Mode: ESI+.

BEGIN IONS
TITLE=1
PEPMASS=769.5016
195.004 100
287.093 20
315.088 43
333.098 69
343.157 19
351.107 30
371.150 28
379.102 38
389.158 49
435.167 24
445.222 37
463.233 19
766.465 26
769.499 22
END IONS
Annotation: Best ion formula, uncertain: C40H75NaO10P+. This spectrum alone may not be enough to confirm it. RT 7.2 min.

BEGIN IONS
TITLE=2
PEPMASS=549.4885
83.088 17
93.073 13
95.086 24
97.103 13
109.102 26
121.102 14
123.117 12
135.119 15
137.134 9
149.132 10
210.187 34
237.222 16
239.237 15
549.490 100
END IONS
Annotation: By mass alone: 137.134 C10H17+, 123.117 C9H15+, 121.102 C9H13+, 109.102 C8H13+, 95.086 C7H11+. RT 7.1 min.

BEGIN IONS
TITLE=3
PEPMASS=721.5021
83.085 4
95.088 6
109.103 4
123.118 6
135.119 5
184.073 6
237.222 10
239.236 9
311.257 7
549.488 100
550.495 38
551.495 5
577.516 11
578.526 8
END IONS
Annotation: Likely formula C38H73O10P ([M+H]+, ion C38H74O10P+). Class: Glycerophospholipids. RT 9.3 min.
Peaks: 549.488 C35H65O4+; 237.222 C16H29O+; 123.118 C9H15+

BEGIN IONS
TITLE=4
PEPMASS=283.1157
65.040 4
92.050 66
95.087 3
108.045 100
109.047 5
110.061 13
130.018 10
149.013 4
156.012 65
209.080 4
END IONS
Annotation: By mass alone: 110.061 C6H8NO+, 108.045 C6H6NO+, 92.050 C6H6N+. RT 2.8 min.

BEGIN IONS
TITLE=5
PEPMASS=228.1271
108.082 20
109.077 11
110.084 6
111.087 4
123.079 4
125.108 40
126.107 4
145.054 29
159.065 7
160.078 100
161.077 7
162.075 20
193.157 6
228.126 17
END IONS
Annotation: By mass alone: 125.108 C7H13N2+, 109.077 C6H9N2+. Candidate ion formulas, none certain: C9H18N5S+ (score 0.10, explains 59%). RT 4.0 min.

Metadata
MS platform: impact HD
Study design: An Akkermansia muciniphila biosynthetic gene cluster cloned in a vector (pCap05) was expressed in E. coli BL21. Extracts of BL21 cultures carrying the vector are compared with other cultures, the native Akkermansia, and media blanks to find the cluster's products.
Sample: run type: blank
Dataset: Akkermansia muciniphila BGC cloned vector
Keywords: Gut microbiome, Akkermansia muciniphila
